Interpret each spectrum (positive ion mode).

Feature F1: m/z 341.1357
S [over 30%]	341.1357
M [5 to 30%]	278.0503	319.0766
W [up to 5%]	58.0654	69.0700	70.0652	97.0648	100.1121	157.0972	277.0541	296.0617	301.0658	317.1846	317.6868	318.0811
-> The ion is C18H22NaO5+. Another ion of the same compound would help confirm this. tR 3.9 min.

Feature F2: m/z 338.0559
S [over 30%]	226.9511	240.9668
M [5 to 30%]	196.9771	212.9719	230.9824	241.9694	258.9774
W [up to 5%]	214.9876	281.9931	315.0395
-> Reads as inorganic or metal-containing ion. Confidence 0.80. tR 3.6 min.

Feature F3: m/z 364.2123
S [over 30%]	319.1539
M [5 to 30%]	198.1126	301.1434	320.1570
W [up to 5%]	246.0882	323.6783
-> Best ion formula, uncertain: C20H30NO5+. Confidence 0.63. tR 3.7 min.
Assigned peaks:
198.1126: C10H16NO3+ loss of C10H14O2
301.1434: C18H21O4+ loss of C2H9NO
319.1539: C18H23O5+ loss of C2H7N

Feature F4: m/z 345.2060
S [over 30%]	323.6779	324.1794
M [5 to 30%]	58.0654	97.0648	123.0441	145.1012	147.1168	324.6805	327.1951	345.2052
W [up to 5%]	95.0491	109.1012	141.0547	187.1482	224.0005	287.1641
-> The ion is C21H29O4+. Much of the strong signal is not assigned to this ion. tR 4.1 min.

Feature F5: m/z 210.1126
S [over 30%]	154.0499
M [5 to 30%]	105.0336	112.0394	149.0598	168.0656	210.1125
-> Likely formula C11H15NO3 ([M+H]+, ion C11H16NO3+). Confidence 0.86. tR 3.8 min.
Assigned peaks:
105.0336: C7H5O+ loss of C4H11NO2
112.0394: C5H6NO2+ loss of C6H10O
149.0598: C9H9O2+ loss of C2H7NO
154.0499: C7H8NO3+ loss of C4H8
168.0656: C8H10NO3+ loss of C3H6
210.1125: C11H16NO3+ precursor

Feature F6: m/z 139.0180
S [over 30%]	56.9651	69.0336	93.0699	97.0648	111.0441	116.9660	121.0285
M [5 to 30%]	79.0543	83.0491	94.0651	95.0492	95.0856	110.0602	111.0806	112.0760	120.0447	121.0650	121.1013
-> Reads as calcium adduct ion (CaC4H7N2O+). This scan alone may not settle the call. Confidence 0.77. tR 3.9 min.

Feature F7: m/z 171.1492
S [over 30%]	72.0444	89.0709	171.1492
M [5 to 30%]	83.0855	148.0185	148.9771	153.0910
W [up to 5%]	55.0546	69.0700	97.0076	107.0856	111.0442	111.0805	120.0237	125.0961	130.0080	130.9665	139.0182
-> Likely formula C9H18N2O ([M+H]+, ion C9H19N2O+). Confidence 0.89. tR 3.9 min.
Ranked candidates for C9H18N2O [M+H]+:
36% 3-Cyclohexyl-1,1-dimethylurea, CN(C)C(=O)NC1CCCCC1
64% other
Assigned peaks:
55.0546: C4H7+ loss of C5H12N2O
69.0700: C5H9+ loss of C4H10N2O
72.0444: C3H6NO+ loss of C6H13N
83.0855: C6H11+ loss of C3H8N2O
89.0709: C3H9N2O+ loss of C6H10
107.0856: C8H11+ loss of CH8N2O
111.0805: C7H11O+ loss of C2H8N2
125.0961: C8H13O+ loss of CH6N2
171.1492: C9H19N2O+ precursor

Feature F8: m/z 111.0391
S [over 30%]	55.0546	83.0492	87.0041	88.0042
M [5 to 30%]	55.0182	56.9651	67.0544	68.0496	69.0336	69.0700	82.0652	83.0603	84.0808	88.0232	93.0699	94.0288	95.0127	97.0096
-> No confident formula. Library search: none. tR 3.6 min.

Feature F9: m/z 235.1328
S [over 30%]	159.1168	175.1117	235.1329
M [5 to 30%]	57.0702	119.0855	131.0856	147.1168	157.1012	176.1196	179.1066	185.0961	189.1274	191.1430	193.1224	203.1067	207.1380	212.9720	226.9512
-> Likely formula C14H18O3 ([M+H]+, ion C14H19O3+). Likely class: Pyrans. Confidence 0.88. tR 3.9 min.
Ranked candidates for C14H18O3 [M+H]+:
28% Phomenin B, CC=C(C)C=C(C)c1cc(OC)c(C)c(=O)o1
14% CC=C(C)C=C(C)c1oc(=O)cc(OC)c1C
4% CCC=C(C)C=Cc1cc(OC)c(C)c(=O)o1
54% other
Assigned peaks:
57.0702: C4H9+ loss of C10H10O3
119.0855: C9H11+ loss of C5H8O3
131.0856: C10H11+ loss of C4H8O3
147.1168: C11H15+ loss of C3H4O3
157.1012: C12H13+ loss of C2H6O3
159.1168: C12H15+ loss of C2H4O3
175.1117: C12H15O+ loss of C2H4O2
176.1196: C12H16O+•
179.1066: C11H15O2+ loss of C3H4O
185.0961: C13H13O+ loss of CH6O2
189.1274: C13H17O+ loss of CH2O2
191.1430: C13H19O+ loss of CO2
193.1224: C12H17O2+ loss of C2H2O
203.1067: C13H15O2+ loss of CH4O
207.1380: C13H19O2+ loss of CO
235.1329: C14H19O3+ precursor

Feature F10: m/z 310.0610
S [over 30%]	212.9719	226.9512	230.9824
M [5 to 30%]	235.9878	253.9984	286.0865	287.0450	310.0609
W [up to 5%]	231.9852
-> Reads as inorganic or metal-containing ion. Confidence 0.80. tR 3.8 min.

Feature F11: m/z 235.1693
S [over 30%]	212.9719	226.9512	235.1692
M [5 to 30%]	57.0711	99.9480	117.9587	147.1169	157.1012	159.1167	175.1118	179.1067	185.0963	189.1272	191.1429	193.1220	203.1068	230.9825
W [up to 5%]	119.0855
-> Best ion formula, uncertain: C15H23O2+. tR 3.7 min.

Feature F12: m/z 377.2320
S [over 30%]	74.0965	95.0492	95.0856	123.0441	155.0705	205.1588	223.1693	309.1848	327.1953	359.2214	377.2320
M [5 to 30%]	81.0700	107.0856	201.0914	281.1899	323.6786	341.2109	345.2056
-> Likely formula C22H32O5 ([M+H]+, ion C22H33O5+). Likely class: Prenol lipids. Confidence 0.89. tR 3.7 min.
Assigned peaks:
81.0700: C6H9+
95.0492: C6H7O+
95.0856: C7H11+
107.0856: C8H11+
123.0441: C7H7O2+
155.0705: C8H11O3+
201.0914: C13H13O2+ loss of C9H20O3
205.1588: C14H21O+ loss of C8H12O4
223.1693: C14H23O2+ loss of C8H10O3
281.1899: C20H25O+ loss of C2H8O4
309.1848: C21H25O2+ loss of CH8O3
327.1953: C21H27O3+ loss of CH6O2
341.2109: C22H29O3+ loss of 2 H2O
345.2056: C21H29O4+ loss of CH4O
359.2214: C22H31O4+ loss of H2O
377.2320: C22H33O5+ precursor

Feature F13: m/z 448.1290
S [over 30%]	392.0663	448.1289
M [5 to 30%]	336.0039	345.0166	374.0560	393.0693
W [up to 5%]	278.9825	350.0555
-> Reads as metal adduct ion. Confidence 0.50. tR 4.0 min.

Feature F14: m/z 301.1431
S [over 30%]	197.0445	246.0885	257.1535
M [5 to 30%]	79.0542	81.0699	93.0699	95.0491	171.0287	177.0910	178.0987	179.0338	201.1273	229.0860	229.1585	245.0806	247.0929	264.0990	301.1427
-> Best ion formula, uncertain: C18H21O4+. Confidence 0.78. tR 4.1 min.
Assigned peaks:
79.0542: C6H7+
81.0699: C6H9+
93.0699: C7H9+
95.0491: C6H7O+
177.0910: C11H13O2+ loss of C7H8O2
179.0338: C9H7O4+ loss of C9H14
201.1273: C14H17O+ loss of C4H4O3
229.0860: C14H13O3+ loss of C4H8O
229.1585: C16H21O+ loss of C2O3
245.0806: C14H13O4+ loss of C4H8
246.0885: C14H14O4+•
257.1535: C17H21O2+ loss of CO2
301.1427: C18H21O4+ precursor

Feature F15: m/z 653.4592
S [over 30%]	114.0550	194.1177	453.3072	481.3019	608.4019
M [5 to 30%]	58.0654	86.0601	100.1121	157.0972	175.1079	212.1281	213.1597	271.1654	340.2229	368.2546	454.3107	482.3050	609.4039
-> Best ion formula, uncertain: C33H61N6O7+. Confidence 0.55. tR 3.6 min.
Assigned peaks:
58.0654: C3H8N+
86.0601: C4H8NO+
100.1121: C6H14N+
114.0550: C5H8NO2+
157.0972: C7H13N2O2+
175.1079: C7H15N2O3+
194.1177: C11H16NO2+
212.1281: C11H18NO3+
213.1597: C11H21N2O2+
271.1654: C13H23N2O4+
340.2229: C17H30N3O4+
368.2546: C19H34N3O4+
453.3072: C23H41N4O5+
481.3019: C24H41N4O6+ loss of C9H20N2O
608.4019: C31H54N5O7+ loss of C2H7N

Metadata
MS platform: Q Exactive
Study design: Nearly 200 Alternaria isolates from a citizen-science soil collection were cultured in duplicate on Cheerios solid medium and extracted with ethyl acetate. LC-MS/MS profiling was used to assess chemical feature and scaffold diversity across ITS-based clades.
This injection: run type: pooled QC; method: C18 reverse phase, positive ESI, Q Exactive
Title: Chemical and Genetic Fungal Diversity
